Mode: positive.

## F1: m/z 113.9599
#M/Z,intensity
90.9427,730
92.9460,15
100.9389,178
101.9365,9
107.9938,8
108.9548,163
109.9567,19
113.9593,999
Likely inorganic or metal-containing ion. RT = 455 s

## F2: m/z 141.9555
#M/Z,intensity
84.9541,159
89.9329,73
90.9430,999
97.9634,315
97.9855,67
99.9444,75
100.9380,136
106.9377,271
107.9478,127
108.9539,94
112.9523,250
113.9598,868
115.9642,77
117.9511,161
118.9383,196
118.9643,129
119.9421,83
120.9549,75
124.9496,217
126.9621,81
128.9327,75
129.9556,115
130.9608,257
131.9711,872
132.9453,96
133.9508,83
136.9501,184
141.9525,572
Likely inorganic or metal-containing ion. RT = 453 s

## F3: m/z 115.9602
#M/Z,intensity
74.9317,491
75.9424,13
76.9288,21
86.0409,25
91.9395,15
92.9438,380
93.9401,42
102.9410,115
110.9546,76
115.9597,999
Likely inorganic or metal-containing ion. RT = 449 s

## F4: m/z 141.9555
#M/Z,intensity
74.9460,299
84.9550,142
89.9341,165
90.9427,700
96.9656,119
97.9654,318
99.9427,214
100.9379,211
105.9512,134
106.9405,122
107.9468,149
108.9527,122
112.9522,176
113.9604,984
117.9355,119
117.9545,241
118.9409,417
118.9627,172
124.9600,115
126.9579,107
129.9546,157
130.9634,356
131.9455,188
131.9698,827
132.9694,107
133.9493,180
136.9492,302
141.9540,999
Likely inorganic or metal-containing ion. RT = 452 s

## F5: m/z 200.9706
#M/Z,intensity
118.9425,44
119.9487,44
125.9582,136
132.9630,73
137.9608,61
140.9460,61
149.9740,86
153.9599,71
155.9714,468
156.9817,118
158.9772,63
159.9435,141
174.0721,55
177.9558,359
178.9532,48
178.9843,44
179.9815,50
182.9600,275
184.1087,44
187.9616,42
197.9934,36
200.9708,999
Likely inorganic or metal-containing ion. This scan alone may not settle the call. RT = 447 s

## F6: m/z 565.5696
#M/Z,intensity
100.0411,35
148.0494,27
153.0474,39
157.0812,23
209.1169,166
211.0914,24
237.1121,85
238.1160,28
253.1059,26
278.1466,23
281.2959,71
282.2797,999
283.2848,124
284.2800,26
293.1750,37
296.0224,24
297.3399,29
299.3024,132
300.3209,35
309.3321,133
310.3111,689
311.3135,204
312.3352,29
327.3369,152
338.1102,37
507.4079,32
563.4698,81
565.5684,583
[M+H]+ of C36H72N2O2; a weak lead is N-[2-(hexadecanoylamino)ethyl]octadecanamide, CCCCCCCCCCCCCCCCCC(=O)NCCNC(=O)CCCCCCCCCCCCCCC or something close to it. This scan alone may not settle the call. RT = 446 s.
Possible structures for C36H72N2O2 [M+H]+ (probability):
N-[2-(hexadecanoylamino)ethyl]octadecanamide, CCCCCCCCCCCCCCCCCC(=O)NCCNC(=O)CCCCCCCCCCCCCCC, p=0.69
other, p=0.31
Fragment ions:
281.2959 = C18H37N2+
282.2797 = C18H36NO+
299.3024 = C18H39N2O+
310.3111 = C20H40NO+
327.3369 = C20H43N2O+
565.5684 = precursor

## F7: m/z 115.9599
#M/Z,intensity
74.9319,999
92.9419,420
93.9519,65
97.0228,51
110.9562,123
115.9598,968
Likely inorganic or metal-containing ion. RT = 447 s

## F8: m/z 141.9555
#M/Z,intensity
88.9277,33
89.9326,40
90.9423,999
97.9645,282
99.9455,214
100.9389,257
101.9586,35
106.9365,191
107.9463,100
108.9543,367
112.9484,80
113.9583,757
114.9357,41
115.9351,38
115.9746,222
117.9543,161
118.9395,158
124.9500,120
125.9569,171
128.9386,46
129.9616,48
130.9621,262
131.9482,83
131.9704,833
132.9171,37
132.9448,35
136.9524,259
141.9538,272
Likely inorganic or metal-containing ion. RT = 454 s

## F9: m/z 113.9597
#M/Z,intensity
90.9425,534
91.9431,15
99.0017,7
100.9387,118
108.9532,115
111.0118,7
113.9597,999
Likely inorganic or metal-containing ion. RT = 454 s

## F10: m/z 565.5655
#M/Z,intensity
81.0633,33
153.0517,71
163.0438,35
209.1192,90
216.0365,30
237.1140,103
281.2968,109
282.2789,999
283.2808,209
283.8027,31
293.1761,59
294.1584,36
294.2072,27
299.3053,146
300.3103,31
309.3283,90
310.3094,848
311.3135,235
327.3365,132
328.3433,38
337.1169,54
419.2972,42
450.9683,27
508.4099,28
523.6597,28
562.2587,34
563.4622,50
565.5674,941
Likely N-[2-(hexadecanoylamino)ethyl]octadecanamide, CCCCCCCCCCCCCCCCCC(=O)NCCNC(=O)CCCCCCCCCCCCCCC or a close isomer (C36H72N2O2, [M+H]+). RT = 445 s.
Possible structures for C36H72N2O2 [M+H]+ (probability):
N-[2-(hexadecanoylamino)ethyl]octadecanamide, CCCCCCCCCCCCCCCCCC(=O)NCCNC(=O)CCCCCCCCCCCCCCC, p=0.71
other, p=0.29
Fragment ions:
281.2968 = C18H37N2+
282.2789 = C18H36NO+
299.3053 = C18H39N2O+
309.3283 = C20H41N2+
310.3094 = C20H40NO+
327.3365 = C20H43N2O+
565.5674 = precursor

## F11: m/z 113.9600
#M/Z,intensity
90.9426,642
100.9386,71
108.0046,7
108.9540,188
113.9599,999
Likely inorganic or metal-containing ion. RT = 453 s

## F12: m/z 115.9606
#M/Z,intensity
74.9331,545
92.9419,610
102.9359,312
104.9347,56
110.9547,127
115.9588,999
Likely inorganic or metal-containing ion. RT = 446 s

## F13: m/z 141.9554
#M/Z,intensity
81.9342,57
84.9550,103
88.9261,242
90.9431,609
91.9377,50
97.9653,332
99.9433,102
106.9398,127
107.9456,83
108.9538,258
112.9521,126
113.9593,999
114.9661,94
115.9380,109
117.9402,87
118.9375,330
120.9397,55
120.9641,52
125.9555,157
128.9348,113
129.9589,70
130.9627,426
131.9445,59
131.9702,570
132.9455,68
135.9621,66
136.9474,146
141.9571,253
Likely inorganic or metal-containing ion. RT = 453 s

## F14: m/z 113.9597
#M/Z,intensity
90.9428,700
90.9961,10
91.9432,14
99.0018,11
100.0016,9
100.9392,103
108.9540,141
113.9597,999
Likely inorganic or metal-containing ion. RT = 452 s

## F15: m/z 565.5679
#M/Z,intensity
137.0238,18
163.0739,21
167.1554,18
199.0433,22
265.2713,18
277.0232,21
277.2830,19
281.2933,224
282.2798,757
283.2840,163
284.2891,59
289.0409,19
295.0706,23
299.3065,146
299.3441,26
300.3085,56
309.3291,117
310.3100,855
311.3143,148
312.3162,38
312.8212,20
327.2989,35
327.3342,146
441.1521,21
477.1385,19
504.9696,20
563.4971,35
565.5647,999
Likely N-[2-(hexadecanoylamino)ethyl]octadecanamide, CCCCCCCCCCCCCCCCCC(=O)NCCNC(=O)CCCCCCCCCCCCCCC or a close isomer (C36H72N2O2, [M+H]+). RT = 442 s.
Possible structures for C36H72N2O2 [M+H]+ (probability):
N-[2-(hexadecanoylamino)ethyl]octadecanamide, CCCCCCCCCCCCCCCCCC(=O)NCCNC(=O)CCCCCCCCCCCCCCC, p=0.72
other, p=0.28
Fragment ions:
281.2933 = C18H37N2+
282.2798 = C18H36NO+
299.3065 = C18H39N2O+
310.3100 = C20H40NO+
327.2989 = C19H39N2O2+
327.3342 = C20H43N2O+
565.5647 = precursor

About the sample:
Species: Homo sapiens
Mass spectrometer: maXis
This injection: clinical group: healthy; material: skin
Study: DrugMetabolism
Accession: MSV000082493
